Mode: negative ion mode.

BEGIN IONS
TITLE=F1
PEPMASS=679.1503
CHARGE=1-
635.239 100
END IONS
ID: Ion formula probably C30H31O18-. This scan alone may not settle the call. Some main peaks are unassigned, so the spectrum may be mixed. RT 2901 s. Energy setting: 35.

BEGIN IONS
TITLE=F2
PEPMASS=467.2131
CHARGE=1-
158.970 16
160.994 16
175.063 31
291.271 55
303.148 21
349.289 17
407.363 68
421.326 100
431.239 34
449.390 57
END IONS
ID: Ion formula probably C20H35O12-. This scan alone may not settle the call. Some main peaks are unassigned, so the spectrum may be mixed. RT 2839 s. Energy setting: 35.

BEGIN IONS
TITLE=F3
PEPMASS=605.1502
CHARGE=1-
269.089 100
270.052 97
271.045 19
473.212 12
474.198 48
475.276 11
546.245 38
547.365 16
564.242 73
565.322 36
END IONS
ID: Ion formula probably C28H29O15-. Some main peaks are unassigned, so the spectrum may be mixed. RT 2876 s. Energy setting: 35.

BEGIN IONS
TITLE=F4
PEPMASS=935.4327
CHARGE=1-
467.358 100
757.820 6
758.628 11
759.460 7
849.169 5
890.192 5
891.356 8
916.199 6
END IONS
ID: Likely formula C20H36O12 ([2M-H]-, ion C40H71O24-). Another ion of the same compound would help confirm this. Estimated probability 0.86. RT 2846 s. Energy setting: 35.
Fragment ions: 467.358 C24H51O8-

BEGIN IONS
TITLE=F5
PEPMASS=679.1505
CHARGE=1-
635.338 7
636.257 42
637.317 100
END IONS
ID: Composition C30H31O18-; not identified further. This scan alone may not settle the call. Some main peaks are unassigned, so the spectrum may be mixed. RT 2910 s. Energy setting: 35.

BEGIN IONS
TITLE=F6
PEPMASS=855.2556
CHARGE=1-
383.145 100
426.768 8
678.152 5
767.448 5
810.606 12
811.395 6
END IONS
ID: Ion formula probably C38H47O22-. This scan alone may not settle the call. Estimated probability 0.70. RT 2918 s. Energy setting: 35.
Fragment ions: 383.145 C29H19O-

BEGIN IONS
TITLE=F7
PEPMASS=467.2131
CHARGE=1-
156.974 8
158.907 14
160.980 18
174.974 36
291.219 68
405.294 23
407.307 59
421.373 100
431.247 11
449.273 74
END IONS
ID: Ion formula probably C20H35O12-. Some main peaks are unassigned, so the spectrum may be mixed. RT 2837 s. Energy setting: 35.

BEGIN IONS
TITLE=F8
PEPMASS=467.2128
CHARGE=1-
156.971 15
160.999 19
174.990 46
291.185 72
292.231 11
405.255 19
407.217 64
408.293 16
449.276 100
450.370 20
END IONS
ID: Ion formula probably C20H35O12-. This scan alone may not settle the call. Some main peaks are unassigned, so the spectrum may be mixed. RT 2846 s. Energy setting: 35.

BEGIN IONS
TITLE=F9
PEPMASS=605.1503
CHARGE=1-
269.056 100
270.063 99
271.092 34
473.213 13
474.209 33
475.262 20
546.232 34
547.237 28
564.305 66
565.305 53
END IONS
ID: Ion formula probably C28H29O15-. This scan alone may not settle the call. Some main peaks are unassigned, so the spectrum may be mixed. RT 2880 s. Energy setting: 35.

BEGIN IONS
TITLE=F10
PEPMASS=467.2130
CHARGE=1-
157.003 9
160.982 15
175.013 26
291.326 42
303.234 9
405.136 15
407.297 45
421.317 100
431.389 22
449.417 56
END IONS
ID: Ion formula probably C20H35O12-. Some main peaks are unassigned, so the spectrum may be mixed. RT 2840 s. Energy setting: 35.

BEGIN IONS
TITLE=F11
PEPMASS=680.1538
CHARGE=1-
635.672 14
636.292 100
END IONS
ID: Composition C30H31O18-; not identified further. What was isolated is the M+1 isotope of that ion. RT 2906 s. Energy setting: 35.

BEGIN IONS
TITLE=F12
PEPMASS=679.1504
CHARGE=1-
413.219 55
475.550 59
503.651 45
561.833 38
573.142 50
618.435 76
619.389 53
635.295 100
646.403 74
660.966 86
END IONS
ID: Ion formula probably C30H31O18-. This scan alone may not settle the call. Some main peaks are unassigned, so the spectrum may be mixed. RT 2898 s. Energy setting: 35.

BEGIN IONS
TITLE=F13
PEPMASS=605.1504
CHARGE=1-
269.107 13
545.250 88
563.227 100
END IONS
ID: Composition C28H29O15-; not identified further. This scan alone may not settle the call. Some main peaks are unassigned, so the spectrum may be mixed. RT 2848 s. Energy setting: 35.

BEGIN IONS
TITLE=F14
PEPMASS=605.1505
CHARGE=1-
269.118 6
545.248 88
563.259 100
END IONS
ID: Composition C28H29O15-; not identified further. This scan alone may not settle the call. Some main peaks are unassigned, so the spectrum may be mixed. RT 2853 s. Energy setting: 35.

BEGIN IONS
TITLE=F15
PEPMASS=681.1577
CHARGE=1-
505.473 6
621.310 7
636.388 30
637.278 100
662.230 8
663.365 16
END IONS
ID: Ion formula probably C30H31O18-. What was isolated is the M+2 isotope of that ion. RT 2909 s. Energy setting: 35.

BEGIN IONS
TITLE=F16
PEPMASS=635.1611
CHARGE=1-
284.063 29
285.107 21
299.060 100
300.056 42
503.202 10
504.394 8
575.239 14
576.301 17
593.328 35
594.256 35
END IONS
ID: Composition C29H31O16-; not identified further. This scan alone may not settle the call. RT 2915 s. Energy setting: 35.

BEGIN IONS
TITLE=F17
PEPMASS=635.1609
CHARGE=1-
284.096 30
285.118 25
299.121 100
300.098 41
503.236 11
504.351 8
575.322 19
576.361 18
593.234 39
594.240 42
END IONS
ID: Composition C29H31O16-; not identified further. This scan alone may not settle the call. Some main peaks are unassigned, so the spectrum may be mixed. RT 2913 s. Energy setting: 35.

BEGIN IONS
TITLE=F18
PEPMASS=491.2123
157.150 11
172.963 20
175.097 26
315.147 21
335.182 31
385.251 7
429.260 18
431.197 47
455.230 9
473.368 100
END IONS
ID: Ion formula probably C22H35O12-. This scan alone may not settle the call. Some main peaks are unassigned, so the spectrum may be mixed. RT 2889 s. Energy setting: 35.

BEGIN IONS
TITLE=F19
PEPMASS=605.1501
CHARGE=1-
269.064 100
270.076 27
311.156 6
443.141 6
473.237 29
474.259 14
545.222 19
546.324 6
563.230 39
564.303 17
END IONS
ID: Composition C28H29O15-; not identified further. This scan alone may not settle the call. RT 2869 s. Energy setting: 35.

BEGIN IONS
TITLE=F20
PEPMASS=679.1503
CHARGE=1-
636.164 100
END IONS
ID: Ion formula probably C30H31O18-. This scan alone may not settle the call. Some main peaks are unassigned, so the spectrum may be mixed. RT 2901 s. Energy setting: 35.

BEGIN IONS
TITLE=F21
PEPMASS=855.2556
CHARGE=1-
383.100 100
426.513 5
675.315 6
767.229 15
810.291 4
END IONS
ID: Ion formula probably C38H47O22-. This scan alone may not settle the call. RT 2918 s. Energy setting: 35.

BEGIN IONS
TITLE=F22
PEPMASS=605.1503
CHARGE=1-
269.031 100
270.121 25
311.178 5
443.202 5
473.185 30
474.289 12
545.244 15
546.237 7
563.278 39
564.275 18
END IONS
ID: Composition C28H29O15-; not identified further. This scan alone may not settle the call. RT 2868 s. Energy setting: 35.

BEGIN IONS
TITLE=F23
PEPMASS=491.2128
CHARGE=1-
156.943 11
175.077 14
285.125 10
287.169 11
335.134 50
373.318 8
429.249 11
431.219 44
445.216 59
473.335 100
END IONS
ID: Ion formula probably C22H35O12-. Some main peaks are unassigned, so the spectrum may be mixed. RT 2891 s. Energy setting: 35.

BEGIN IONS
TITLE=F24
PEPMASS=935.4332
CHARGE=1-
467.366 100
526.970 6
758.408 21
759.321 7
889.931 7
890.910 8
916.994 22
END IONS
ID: Composition C40H71O24-; not identified further. Another ion of the same compound would help confirm this. RT 2850 s. Energy setting: 35.

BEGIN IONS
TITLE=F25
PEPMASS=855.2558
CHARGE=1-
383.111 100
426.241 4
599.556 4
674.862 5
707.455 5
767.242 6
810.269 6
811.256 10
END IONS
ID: Ion formula probably C38H47O22-. This scan alone may not settle the call. RT 2917 s. Energy setting: 35.

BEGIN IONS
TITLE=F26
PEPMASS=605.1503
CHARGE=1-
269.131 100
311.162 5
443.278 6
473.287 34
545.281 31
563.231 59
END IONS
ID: Ion formula probably C28H29O15-. This scan alone may not settle the call. Some main peaks are unassigned, so the spectrum may be mixed. RT 2885 s. Energy setting: 35.

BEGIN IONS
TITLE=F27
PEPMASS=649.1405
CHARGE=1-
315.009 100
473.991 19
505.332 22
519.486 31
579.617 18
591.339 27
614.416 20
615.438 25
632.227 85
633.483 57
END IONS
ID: Ion formula probably C29H29O17-. Some main peaks are unassigned, so the spectrum may be mixed. RT 2843 s. Energy setting: 35.

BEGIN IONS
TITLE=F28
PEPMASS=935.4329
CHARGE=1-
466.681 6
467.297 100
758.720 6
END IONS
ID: Likely formula C20H36O12 ([2M-H]-, ion C40H71O24-). Another ion of the same compound would help confirm this. Estimated probability 0.86. RT 2848 s. Energy setting: 35.
Fragment ions: 467.297 C33H39O2-

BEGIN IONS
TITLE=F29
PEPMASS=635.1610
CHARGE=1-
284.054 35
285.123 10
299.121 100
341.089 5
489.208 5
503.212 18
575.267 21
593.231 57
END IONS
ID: Composition C29H31O16-; not identified further. This scan alone may not settle the call. Some main peaks are unassigned, so the spectrum may be mixed. RT 2909 s. Energy setting: 35.

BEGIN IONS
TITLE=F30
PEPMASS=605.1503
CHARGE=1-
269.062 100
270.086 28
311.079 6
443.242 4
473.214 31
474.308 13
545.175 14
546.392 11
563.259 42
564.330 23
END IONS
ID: Composition C28H29O15-; not identified further. This scan alone may not settle the call. Some main peaks are unassigned, so the spectrum may be mixed. RT 2871 s. Energy setting: 35.

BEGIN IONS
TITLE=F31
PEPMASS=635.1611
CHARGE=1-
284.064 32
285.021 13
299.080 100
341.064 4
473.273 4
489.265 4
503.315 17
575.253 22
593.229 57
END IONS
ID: Ion formula probably C29H31O16-. This scan alone may not settle the call. RT 2907 s. Energy setting: 35.

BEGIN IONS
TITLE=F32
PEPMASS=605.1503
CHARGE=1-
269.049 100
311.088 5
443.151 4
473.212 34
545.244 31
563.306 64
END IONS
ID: Ion formula probably C28H29O15-. This scan alone may not settle the call. Some main peaks are unassigned, so the spectrum may be mixed. RT 2888 s. Energy setting: 35.

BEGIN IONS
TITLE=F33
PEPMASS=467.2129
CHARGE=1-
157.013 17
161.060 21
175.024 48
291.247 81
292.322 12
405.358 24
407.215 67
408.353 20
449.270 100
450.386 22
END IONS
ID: Ion formula probably C20H35O12-. Some main peaks are unassigned, so the spectrum may be mixed. RT 2845 s. Energy setting: 35.

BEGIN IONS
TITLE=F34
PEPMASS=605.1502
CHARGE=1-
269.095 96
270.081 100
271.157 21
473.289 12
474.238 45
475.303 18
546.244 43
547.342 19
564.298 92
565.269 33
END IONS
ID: Ion formula probably C28H29O15-. This scan alone may not settle the call. Some main peaks are unassigned, so the spectrum may be mixed. RT 2878 s. Energy setting: 35.

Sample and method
Listed for the study as a whole: Petroselinum crispum, blank sample
Mass spectrometer: LTQ-FT (Thermo Fisher Scientific)
Sample: organism: Petroselinum crispum; treatment: cultivation shelf grown; tissue: shoot
Data set: LC-MS analysis of parsley
